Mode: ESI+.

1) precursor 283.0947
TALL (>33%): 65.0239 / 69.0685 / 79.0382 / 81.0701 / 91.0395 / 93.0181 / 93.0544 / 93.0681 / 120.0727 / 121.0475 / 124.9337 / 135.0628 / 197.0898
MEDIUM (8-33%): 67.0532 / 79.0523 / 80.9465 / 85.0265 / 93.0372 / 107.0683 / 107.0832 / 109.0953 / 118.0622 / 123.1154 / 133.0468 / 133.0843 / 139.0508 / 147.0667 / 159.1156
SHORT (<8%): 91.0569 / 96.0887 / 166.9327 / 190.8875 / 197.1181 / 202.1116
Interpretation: Small ions: 93.0544 C3H9O3+, 91.0395 C3H7O3+, 81.0701 C6H9+, 79.0382 C2H7O3+. Formula: undetermined. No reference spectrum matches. Retention time: 55 s.

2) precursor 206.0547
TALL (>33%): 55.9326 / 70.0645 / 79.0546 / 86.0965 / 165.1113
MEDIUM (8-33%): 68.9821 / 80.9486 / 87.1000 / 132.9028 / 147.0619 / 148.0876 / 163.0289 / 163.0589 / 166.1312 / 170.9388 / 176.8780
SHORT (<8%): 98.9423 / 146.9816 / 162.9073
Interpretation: Ion formula probably C5H14NNaO4P+. This spectrum alone may not be enough to confirm it. Much of the strong signal is not assigned to this ion. Retention time: 56 s.

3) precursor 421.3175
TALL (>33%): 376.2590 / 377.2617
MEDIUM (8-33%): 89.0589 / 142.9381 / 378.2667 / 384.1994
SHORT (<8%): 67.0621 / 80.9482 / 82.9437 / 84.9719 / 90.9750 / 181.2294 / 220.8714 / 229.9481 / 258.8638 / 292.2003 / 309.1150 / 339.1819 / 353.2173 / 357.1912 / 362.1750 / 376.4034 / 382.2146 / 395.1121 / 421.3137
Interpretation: Mass differences fit C2H7N to 376.2590. Small ions: 89.0589 C4H9O2+. Formula: undetermined. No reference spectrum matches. Retention time: 71 s.

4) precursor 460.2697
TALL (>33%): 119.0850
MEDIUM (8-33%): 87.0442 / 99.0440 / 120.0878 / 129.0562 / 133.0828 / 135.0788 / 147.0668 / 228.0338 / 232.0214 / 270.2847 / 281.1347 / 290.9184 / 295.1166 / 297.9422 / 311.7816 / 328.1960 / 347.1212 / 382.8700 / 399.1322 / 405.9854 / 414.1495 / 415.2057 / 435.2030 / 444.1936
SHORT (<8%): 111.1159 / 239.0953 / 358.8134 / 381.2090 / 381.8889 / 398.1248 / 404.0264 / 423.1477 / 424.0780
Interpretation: Ion formula probably C26H38NO6+. This scan alone may not settle the call. Retention time: 79 s.

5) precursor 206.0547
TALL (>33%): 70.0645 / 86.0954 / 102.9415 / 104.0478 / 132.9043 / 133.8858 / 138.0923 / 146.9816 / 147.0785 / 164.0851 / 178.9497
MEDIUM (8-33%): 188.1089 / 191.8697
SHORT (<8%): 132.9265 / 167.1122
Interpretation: Ion formula probably C5H14NNaO4P+. This spectrum alone may not be enough to confirm it. Much of the strong signal is not assigned to this ion. Retention time: 91 s.

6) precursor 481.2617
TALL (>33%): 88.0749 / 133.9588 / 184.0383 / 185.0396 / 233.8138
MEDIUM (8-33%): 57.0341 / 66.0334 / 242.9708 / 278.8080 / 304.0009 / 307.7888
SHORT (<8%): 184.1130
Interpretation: Ion formula probably C20H42NaO11+. Another ion of the same compound would help confirm this. Much of the strong signal is not assigned to this ion. Retention time: 122 s.

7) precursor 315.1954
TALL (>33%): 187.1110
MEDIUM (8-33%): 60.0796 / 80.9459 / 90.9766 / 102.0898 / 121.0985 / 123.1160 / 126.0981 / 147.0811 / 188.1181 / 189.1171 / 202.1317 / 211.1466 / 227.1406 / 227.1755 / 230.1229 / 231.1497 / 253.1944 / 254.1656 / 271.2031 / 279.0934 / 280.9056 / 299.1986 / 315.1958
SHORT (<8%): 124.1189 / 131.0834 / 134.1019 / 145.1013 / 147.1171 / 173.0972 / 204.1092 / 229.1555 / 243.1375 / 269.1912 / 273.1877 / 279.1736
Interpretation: Likely CC(C)c1ccc2c(c1)C(=O)CC1C(C)(C(=O)O)CCCC21C or a close isomer (C20H26O3, [M+H]+). Retention time: 134 s.

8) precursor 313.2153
TALL (>33%): 187.1112 [C13H15O+]
MEDIUM (8-33%): 55.0535 [C4H7+] / 95.0854 [C7H11+] / 107.0847 [C8H11+] / 115.0756 [C6H11O2+] / 145.0891 / 159.0790 / 163.1116 [C11H15O+] / 174.1356 / 185.1310 / 209.1321 [C16H17+] / 211.1115 [C15H15O+] / 214.1318 / 226.1645 / 252.1118 / 254.8652 / 267.2105 [C20H27+] / 269.1906 [C19H25O+] / 273.1586 / 287.1616 / 299.1552
SHORT (<8%): 58.0649 / 147.1165 / 217.1165 / 223.8039 / 242.1974 / 254.1268 / 271.2017
Interpretation: Ion formula probably C21H29O2+. Retention time: 151 s.
Candidates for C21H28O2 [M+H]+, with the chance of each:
- pregna-4,9(11)-diene-3,20-dione, CC(=O)C1CCC2C3CCC4=CC(=O)CCC4(C)C3=CCC12C: 0.38
- none of these: 0.62

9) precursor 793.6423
TALL (>33%): 86.0965 [C5H12N+] / 184.0727 [C5H15NO4P+]
MEDIUM (8-33%): 71.0721 / 74.0180 / 125.0000 [C2H6O4P+] / 483.2216
SHORT (<8%): 60.0812 / 81.0686 / 84.0801 / 105.1019 [C4H13N2O+] / 164.9512 / 337.0503 / 677.7120
Interpretation: Ion C43H90N2O8P+, likely [M+NH4]+ of C43H86NO8P; structure open. Retention time: 155 s.

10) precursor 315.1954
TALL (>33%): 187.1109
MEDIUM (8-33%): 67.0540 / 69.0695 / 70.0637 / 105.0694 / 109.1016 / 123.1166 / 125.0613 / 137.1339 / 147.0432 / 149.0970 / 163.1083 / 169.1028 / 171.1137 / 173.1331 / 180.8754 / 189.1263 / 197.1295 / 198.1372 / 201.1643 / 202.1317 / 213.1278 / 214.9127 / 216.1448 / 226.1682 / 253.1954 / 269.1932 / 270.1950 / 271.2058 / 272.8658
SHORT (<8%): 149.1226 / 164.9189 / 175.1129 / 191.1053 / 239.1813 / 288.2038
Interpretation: Mass differences fit CO2 to 271.2058. Small ions: 173.1331 C13H17+, 123.1166 C9H15+, 109.1016 C8H13+, 105.0694 C8H9+, 69.0695 C5H9+, 67.0540 C5H7+. Formula: undetermined. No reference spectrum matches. Retention time: 167 s.

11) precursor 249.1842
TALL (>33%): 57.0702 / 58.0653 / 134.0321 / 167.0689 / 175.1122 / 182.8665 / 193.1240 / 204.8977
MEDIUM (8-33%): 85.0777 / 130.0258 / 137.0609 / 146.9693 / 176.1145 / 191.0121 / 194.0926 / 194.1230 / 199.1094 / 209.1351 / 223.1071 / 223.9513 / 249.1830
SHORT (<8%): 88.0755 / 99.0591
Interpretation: Ion formula probably C16H25O2+. Much of the strong signal is not assigned to this ion. Retention time: 182 s.

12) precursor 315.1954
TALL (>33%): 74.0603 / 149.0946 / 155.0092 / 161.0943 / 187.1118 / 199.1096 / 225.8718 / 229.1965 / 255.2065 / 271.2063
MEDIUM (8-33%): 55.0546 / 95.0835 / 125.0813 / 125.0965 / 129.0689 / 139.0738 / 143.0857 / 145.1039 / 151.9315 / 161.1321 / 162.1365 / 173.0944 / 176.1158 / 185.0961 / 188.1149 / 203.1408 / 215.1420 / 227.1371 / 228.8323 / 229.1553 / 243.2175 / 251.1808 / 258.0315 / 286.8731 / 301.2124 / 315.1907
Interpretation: Composition C20H27O3+; not identified further. Much of the strong signal is not assigned to this ion. Retention time: 188 s.

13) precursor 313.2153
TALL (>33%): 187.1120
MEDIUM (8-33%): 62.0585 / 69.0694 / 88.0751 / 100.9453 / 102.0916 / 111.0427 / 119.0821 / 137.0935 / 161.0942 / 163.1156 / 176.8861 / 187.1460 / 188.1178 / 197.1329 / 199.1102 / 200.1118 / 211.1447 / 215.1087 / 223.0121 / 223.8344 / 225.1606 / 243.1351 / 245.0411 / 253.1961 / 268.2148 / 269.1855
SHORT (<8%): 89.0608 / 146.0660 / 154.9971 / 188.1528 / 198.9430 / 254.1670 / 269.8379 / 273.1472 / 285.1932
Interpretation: Ion formula probably C21H29O2+. Much of the strong signal is not assigned to this ion. Retention time: 206 s.

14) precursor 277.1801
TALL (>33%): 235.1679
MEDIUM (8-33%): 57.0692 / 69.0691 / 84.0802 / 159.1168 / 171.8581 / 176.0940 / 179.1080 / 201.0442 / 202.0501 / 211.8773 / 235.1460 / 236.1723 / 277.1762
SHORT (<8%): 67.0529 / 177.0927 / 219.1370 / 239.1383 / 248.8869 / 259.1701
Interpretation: Small ions: 159.1168 C12H15+, 84.0802 C5H10N+, 69.0691 C5H9+, 57.0692 C4H9+. Commonly read as 84.0802 (lysine or pipecolate immonium), though other structures fit. Formula: undetermined. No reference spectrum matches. Retention time: 221 s.

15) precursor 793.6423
TALL (>33%): 184.0733 [C5H15NO4P+]
MEDIUM (8-33%): 86.0963 [C5H12N+] / 185.0756 / 793.6407 [C43H90N2O8P+ precursor]
SHORT (<8%): 114.0646 / 124.9986 / 178.1188 / 199.1267 / 200.1018 / 398.2648 [C18H41NO6P+] / 508.3730 / 525.2750 / 527.2567 / 548.3281 / 609.5181 / 659.1586 / 749.9805
Interpretation: Ion C43H90N2O8P+, likely [M+NH4]+ of C43H86NO8P; structure open. Retention time: 229 s.

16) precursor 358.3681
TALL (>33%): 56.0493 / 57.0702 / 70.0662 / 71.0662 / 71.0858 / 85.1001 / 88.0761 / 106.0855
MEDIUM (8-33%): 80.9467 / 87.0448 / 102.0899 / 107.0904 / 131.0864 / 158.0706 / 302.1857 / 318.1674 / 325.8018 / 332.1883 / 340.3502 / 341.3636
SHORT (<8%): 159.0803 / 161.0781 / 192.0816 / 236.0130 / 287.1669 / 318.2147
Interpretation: Composition C22H48NO2+; not identified further. Retention time: 232 s.

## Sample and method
Organism: Tunicata
Acquired on: 6545 Q-TOF LC/MS
Preparation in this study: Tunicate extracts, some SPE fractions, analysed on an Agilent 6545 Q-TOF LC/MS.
Method: Agilent 6545 Q-TOF LC/MS
Material: tunicate
Project: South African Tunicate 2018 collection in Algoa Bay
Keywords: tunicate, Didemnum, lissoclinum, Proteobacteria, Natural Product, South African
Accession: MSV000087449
